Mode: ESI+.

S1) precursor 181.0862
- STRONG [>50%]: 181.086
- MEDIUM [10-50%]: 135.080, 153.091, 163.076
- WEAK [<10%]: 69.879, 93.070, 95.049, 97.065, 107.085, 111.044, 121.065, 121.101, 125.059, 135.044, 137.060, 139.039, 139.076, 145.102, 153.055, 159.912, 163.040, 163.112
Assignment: C10H13O3+; most likely C10H12O3 as [M+H]+. No structure assigned. tR 0.3 min.

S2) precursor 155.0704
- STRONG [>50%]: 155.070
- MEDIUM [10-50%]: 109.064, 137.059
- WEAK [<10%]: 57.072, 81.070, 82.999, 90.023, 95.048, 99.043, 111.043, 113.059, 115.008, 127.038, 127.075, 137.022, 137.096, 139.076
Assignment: C8H11O3+; most likely C8H10O3 as [M+H]+. No structure assigned. tR 0.3 min.

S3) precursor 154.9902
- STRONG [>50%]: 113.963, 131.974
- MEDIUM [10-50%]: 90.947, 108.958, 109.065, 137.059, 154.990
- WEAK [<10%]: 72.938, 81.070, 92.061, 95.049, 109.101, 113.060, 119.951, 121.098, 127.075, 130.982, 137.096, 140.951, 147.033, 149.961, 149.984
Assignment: Reads as inorganic or metal-containing ion. tR 1.1 min.

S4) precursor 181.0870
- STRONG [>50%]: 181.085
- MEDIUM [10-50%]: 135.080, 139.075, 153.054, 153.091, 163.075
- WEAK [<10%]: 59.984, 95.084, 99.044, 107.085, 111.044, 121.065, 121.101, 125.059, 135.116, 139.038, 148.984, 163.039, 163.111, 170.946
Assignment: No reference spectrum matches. No confident formula. Mass differences fit H2O to 163.075, CO to 153.091, CH2O2 to 135.080, C2H4O2 to 121.065. Fragments with one fitting formula: 153.091 C9H13O2+, 153.054 C8H9O3+, 139.038 C7H7O3+, 135.080 C9H11O+, 121.101 C9H13+, 121.065 C8H9O+, 107.085 C8H11+, 99.044 C5H7O2+. tR 0.1 min.

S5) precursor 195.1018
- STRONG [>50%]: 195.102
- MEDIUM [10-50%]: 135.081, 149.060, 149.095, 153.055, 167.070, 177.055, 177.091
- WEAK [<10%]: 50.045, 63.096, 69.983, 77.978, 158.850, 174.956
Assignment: C11H15O3+; most likely C11H14O3 as [M+H]+. No structure assigned. A better scan would help confirm this. tR 0.4 min.

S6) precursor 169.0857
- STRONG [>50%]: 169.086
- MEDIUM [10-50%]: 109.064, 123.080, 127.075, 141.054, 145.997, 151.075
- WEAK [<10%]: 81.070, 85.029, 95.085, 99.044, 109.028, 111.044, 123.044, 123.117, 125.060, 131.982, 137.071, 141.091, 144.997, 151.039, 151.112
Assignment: C9H13O3+; most likely C9H12O3 as [M+H]+. No structure assigned. tR 0.9 min.

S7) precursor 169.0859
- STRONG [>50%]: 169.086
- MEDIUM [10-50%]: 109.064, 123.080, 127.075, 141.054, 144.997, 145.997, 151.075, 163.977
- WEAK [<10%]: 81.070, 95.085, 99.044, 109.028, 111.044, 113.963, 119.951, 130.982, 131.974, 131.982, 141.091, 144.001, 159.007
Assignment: Assigned ions: 151.075 C9H11O2+, 141.054 C7H9O3+, 109.064 C7H9O+. C9H13O3+; most likely C9H12O3 as [M+H]+. No structure assigned. tR 0.7 min.

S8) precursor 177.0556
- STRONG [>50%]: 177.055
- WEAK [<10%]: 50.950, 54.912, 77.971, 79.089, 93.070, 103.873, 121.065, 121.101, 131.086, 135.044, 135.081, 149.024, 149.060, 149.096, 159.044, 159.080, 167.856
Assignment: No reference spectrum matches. No confident formula. Mass differences fit H2O to 159.044, CO to 149.060, C2H4 to 149.024, C2H2O to 135.044. Fragments with one fitting formula: 121.065 C8H9O+. tR 0.1 min.

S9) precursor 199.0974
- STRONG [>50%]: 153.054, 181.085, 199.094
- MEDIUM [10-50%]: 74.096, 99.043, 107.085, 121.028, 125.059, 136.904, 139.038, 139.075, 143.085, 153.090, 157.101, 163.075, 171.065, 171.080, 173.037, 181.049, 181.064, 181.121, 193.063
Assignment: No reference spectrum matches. No confident formula. Mass differences fit C2H4 to 171.065, 2 H2O to 163.075, C2H6O to 153.054, C2H4O2 to 139.075. Fragments with one fitting formula: 171.065 C8H11O4+, 157.101 C12H13+, 153.054 C8H9O3+, 143.085 C11H11+, 139.038 C7H7O3+, 125.059 C7H9O2+, 99.043 C5H7O2+. tR 1.2 min.

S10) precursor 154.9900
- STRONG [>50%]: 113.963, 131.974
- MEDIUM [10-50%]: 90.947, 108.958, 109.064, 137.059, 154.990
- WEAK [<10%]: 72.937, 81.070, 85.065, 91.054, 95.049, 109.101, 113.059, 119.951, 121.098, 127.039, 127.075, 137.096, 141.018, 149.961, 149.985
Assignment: Reads as inorganic or metal-containing ion. tR 1.3 min.

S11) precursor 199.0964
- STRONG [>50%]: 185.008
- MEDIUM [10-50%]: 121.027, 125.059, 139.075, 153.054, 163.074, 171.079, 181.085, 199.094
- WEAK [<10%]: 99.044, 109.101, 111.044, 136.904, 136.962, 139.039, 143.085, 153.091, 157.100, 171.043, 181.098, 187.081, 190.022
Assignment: The ion is C10H15O4+. tR 1.0 min.

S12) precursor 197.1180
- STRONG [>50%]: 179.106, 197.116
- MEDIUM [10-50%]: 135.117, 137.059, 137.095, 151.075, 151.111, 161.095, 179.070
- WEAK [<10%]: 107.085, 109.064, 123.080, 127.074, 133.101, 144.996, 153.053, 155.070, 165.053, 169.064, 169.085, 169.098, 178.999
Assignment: Fragment formulas: 179.106 C11H15O2+, 151.075 C9H11O2+, 135.117 C10H15+. Likely Loliolide, CC1(C)CC(O)CC2(C)OC(=O)C=C12 or a close isomer (C11H16O3, [M+H]+). Class: Benzofurans. tR 0.8 min.
Possible structures for C11H16O3 [M+H]+ (probability): Loliolide, CC1(C)CC(O)CC2(C)OC(=O)C=C12 42%; none of these 58%

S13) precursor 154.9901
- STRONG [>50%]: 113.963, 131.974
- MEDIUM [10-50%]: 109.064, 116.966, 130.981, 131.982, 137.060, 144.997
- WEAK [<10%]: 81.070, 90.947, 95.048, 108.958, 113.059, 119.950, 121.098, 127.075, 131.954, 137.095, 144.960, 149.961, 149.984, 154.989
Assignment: Reads as inorganic or metal-containing ion. tR 0.9 min.

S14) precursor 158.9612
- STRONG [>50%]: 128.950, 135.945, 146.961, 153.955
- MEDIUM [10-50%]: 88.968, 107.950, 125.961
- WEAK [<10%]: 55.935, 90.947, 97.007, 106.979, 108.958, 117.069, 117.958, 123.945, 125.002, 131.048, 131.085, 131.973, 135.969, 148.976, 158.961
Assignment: Reads as inorganic or metal-containing ion. tR 1.0 min.

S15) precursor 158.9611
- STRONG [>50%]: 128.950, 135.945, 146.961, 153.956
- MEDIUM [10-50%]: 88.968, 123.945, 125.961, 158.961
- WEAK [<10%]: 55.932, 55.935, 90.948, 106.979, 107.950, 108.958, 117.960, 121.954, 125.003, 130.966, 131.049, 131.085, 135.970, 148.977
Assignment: Reads as inorganic or metal-containing ion. tR 1.3 min.

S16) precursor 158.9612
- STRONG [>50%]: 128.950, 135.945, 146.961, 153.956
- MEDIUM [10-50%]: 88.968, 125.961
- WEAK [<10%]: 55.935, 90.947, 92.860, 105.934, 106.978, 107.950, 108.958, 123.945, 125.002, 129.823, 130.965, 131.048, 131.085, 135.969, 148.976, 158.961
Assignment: Reads as inorganic or metal-containing ion. tR 1.1 min.

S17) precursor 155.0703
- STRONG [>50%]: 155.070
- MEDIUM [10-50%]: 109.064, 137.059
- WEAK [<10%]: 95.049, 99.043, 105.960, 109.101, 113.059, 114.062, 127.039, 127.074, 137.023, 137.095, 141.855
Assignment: Main product ions: 137.059 C8H9O2+, 127.039 C6H7O3+, 109.064 C7H9O+. C8H11O3+; most likely C8H10O3 as [M+H]+. No structure assigned. tR 0.5 min.

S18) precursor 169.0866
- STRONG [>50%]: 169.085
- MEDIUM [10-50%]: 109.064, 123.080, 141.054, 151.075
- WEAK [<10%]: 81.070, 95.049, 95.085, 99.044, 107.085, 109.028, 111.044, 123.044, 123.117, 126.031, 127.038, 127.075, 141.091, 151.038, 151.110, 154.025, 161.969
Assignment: Peaks explained: 151.075 C9H11O2+, 123.080 C8H11O+, 109.064 C7H9O+. C9H13O3+; most likely C9H12O3 as [M+H]+. No structure assigned. tR 1.2 min.
Possible structures for C9H12O3 [M+H]+ (probability): 3-methyl-2-(3-oxobutyl)-2H-furan-5-one, CC(=O)CCC1OC(=O)C=C1C 13%; 3,5-dimethyl-5-(2-oxopropyl)furan-2-one, CC(=O)CC1(C)C=C(C)C(=O)O1 4%; 8-oxaspiro[4.5]decane-7,9-dione, O=C1CC2(CCCC2)CC(=O)O1 3%; none of these 80%

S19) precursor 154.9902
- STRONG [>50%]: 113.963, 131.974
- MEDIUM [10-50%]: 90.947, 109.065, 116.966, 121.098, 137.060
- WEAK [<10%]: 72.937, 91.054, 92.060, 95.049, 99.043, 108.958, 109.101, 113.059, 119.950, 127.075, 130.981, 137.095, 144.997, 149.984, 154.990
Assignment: Reads as inorganic or metal-containing ion. tR 0.7 min.

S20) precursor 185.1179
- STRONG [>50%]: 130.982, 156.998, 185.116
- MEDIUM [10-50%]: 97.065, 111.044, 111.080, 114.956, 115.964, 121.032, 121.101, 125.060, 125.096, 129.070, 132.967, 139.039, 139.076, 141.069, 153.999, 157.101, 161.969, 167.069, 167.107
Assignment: Ion formula probably C10H17O3+. A better scan would help confirm this. tR 0.8 min.

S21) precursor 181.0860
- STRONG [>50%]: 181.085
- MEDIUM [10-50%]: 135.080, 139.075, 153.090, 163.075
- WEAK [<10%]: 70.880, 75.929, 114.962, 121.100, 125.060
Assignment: Tentatively Anisyl acetate, COc1ccc(COC(C)=O)cc1 (C10H12O3, [M+H]+). tR 0.5 min.
Possible structures for C10H12O3 [M+H]+ (probability): Anisyl acetate, COc1ccc(COC(C)=O)cc1 59%; none of these 41%

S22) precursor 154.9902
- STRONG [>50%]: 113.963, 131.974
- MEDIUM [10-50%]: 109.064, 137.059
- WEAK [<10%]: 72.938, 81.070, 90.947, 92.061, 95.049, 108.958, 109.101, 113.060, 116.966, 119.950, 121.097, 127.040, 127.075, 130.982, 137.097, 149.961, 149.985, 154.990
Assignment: Reads as inorganic or metal-containing ion. tR 1.1 min.

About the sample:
Source given for the study: environmental samples
Mass spectrometer: LTQ Orbitrap Elite
Study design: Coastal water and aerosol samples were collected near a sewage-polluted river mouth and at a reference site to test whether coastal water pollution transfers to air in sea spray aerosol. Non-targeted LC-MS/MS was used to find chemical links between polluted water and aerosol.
Material: sea spray aerosol on filter
Dataset: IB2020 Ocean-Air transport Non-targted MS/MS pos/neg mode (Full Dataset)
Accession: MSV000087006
